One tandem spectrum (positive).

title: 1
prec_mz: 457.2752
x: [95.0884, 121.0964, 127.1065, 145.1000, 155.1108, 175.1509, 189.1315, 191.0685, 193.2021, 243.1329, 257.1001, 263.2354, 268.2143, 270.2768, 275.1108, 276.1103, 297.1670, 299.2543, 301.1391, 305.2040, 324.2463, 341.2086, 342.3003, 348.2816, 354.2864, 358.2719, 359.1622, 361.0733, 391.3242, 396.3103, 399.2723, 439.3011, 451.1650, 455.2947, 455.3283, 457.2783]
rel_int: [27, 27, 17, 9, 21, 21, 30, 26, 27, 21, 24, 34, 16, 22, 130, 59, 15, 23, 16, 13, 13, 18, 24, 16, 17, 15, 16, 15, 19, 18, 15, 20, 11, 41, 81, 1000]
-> [M+Na]+ of C22H42O8; probably CCCCCCCCCCCC(=O)OCC(O)C1OCC(OCCO)C1OCCO or a near isomer. tR 6.4 min.

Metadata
Organism or sample type: Homo sapiens
Mass spectrometer: maXis
Preparation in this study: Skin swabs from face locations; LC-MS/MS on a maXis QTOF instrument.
Sample: material: facial skin swab; time: day 14, 88 hours after use; treatment: Colgate facial cleanser
Project: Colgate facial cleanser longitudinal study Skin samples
Tags: Facial cleanser, skin, temporal
